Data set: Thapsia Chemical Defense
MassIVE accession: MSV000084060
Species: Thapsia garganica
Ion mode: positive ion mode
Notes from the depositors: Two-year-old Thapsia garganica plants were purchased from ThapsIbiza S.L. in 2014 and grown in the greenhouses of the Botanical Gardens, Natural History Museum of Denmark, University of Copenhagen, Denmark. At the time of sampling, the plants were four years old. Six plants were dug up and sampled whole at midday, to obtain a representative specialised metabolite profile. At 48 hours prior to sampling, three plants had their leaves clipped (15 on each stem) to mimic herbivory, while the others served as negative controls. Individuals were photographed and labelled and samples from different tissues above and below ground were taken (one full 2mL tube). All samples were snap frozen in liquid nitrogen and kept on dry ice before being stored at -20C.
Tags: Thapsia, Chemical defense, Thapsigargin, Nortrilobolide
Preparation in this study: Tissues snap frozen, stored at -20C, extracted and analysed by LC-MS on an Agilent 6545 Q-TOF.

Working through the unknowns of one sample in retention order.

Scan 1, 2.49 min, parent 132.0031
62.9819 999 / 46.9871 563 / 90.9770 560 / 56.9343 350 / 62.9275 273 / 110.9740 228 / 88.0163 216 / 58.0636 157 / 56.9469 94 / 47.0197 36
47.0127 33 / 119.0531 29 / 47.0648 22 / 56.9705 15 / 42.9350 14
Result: Likely inorganic or metal-containing ion.

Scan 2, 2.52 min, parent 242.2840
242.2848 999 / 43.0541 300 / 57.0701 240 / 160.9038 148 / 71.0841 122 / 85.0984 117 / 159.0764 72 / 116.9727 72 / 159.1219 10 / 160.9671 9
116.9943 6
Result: Composition C16H36N+; not identified further. Likely class: Organonitrogen compounds. A better scan would help confirm this.
Annotated peaks: 43.0541 C3H7+ | 57.0701 C4H9+ | 242.2848 precursor

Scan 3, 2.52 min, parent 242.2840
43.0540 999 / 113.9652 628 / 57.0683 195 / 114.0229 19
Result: Composition C16H36N+; not identified further. A better scan would help confirm this.
Annotated peaks: 43.0540 C3H7+

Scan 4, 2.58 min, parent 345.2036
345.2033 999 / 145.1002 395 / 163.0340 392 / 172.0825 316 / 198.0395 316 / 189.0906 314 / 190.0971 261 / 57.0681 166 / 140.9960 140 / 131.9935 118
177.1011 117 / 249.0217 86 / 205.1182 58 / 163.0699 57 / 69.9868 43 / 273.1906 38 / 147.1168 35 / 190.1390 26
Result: Ion formula probably C19H30NaO4+. Another ion of the same compound would help confirm this.

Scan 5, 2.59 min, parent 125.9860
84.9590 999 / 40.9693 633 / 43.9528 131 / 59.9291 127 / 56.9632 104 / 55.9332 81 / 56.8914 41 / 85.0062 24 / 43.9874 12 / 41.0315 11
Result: Likely inorganic or metal-containing ion.

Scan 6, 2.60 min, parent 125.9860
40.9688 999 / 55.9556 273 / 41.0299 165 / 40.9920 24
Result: Likely inorganic or metal-containing ion. A better scan would help confirm this.

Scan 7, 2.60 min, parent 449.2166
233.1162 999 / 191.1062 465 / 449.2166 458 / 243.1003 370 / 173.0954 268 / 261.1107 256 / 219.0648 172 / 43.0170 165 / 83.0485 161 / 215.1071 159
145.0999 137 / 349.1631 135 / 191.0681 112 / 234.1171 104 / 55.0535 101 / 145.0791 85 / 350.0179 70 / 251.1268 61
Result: Ion C24H33O8+, likely [M+H]+ of C24H32O8; structure open.
Annotated peaks: 43.0170 C2H3O+ | 55.0535 C4H7+ | 83.0485 C5H7O+ | 145.0999 C11H13+ | 173.0954 C12H13O+ | 191.1062 C12H15O2+ | 215.1071 C14H15O2+ | 219.0648 C12H11O4+ | 233.1162 C14H17O3+ | 243.1003 C15H15O3+ | 251.1268 C14H19O4+ | 261.1107 C15H17O4+ | 349.1631 C19H25O6+ | 449.2166 precursor

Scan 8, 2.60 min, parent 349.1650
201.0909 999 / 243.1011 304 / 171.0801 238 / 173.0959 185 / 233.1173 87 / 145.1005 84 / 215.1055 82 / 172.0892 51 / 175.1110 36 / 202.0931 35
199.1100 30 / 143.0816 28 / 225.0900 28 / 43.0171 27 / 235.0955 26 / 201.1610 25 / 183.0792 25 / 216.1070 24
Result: Ion formula probably C19H25O6+.
Annotated peaks: 145.1005 C11H13+ | 171.0801 C12H11O+ | 173.0959 C12H13O+ | 201.0909 C13H13O2+ | 215.1055 C14H15O2+ | 233.1173 C14H17O3+ | 243.1011 C15H15O3+

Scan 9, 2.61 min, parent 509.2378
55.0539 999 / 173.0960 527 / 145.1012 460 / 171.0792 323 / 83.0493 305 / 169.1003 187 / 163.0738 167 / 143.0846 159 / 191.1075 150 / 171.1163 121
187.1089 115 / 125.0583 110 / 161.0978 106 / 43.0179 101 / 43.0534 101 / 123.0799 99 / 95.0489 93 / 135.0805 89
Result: [M+H]+ of C26H36O10; best candidate, uncertain: Nortrilobolide, CC=C(C)C(=O)OC1CC2C(=C1C)C1OC(=O)C(C)(O)C1(O)C(OC(=O)CCC)CC2(C)OC(C)=O.
Annotated peaks: 43.0179 C2H3O+ | 43.0534 C3H7+ | 55.0539 C4H7+ | 83.0493 C5H7O+ | 95.0489 C6H7O+ | 123.0799 C8H11O+ | 125.0583 C7H9O2+ | 135.0805 C9H11O+ | 143.0846 C11H11+ | 145.1012 C11H13+ | 163.0738 C10H11O2+ | 169.1003 C13H13+ | 171.0792 C12H11O+ | 171.1163 C13H15+ | 173.0960 C12H13O+ | 191.1075 C12H15O2+
Possible structures for C26H36O10 [M+H]+ (probability): Nortrilobolide, CC=C(C)C(=O)OC1CC2C(=C1C)C1OC(=O)C(C)(O)C1(O)C(OC(=O)CCC)CC2(C)OC(C)=O: 0.58 | none of these: 0.42

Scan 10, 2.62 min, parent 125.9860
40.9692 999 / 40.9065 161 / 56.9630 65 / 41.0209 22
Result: Likely inorganic or metal-containing ion. A better scan would help confirm this.

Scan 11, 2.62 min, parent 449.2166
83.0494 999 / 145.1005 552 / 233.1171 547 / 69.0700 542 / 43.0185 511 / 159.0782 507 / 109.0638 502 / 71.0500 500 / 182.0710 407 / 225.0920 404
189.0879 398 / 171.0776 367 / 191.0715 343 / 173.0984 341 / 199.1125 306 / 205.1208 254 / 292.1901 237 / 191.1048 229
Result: Ion formula probably C24H33O8+.
Annotated peaks: 43.0185 C2H3O+ | 69.0700 C5H9+ | 71.0500 C4H7O+ | 83.0494 C5H7O+ | 109.0638 C7H9O+ | 145.1005 C11H13+ | 182.0710 C13H10O+• | 191.1048 C12H15O2+ | 199.1125 C14H15O+ | 205.1208 C13H17O2+ | 225.0920 C15H13O2+ | 233.1171 C14H17O3+
Possible structures for C24H34O9 [M+H-H2O]+ (probability): C=C1C(=O)OC2C1C(OC(=O)C(C)=CC)C1(O)OC(CC1C)CC(C)(O)C2OC(=O)C(C)C: 0.14 | C=C1C(=O)OC2C1C(OC(=O)C(C)C)C1(O)OC(CC1C)CC(C)(O)C2OC(=O)C(C)=CC: 0.07 | none of these: 0.79

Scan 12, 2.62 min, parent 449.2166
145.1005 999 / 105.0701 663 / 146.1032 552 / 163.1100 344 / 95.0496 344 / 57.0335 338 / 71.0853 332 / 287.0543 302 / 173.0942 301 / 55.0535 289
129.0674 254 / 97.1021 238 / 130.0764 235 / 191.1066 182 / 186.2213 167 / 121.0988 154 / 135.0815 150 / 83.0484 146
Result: Ion formula probably C24H33O8+.
Annotated peaks: 55.0535 C4H7+ | 57.0335 C3H5O+ | 71.0853 C5H11+ | 83.0484 C5H7O+ | 95.0496 C6H7O+ | 97.1021 C7H13+ | 105.0701 C8H9+ | 130.0764 C10H10+• | 145.1005 C11H13+ | 163.1100 C11H15O+ | 191.1066 C12H15O2+

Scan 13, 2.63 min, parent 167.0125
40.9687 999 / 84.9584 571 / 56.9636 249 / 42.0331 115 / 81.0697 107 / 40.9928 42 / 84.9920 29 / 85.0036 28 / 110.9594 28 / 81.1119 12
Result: Likely inorganic or metal-containing ion.

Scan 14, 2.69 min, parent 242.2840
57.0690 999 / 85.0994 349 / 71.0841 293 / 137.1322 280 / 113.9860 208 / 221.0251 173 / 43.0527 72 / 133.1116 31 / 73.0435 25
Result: Composition C16H36N+; not identified further. A better scan would help confirm this.
Annotated peaks: 57.0690 C4H9+ | 71.0841 C5H11+

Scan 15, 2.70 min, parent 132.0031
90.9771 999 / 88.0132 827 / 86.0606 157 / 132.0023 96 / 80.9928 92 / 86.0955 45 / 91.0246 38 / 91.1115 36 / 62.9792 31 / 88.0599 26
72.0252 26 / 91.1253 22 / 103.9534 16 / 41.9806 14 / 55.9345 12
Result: Probably not a sample metabolite as such: salt cluster ion, C3H4NO2Na2+. A better scan would help confirm this.
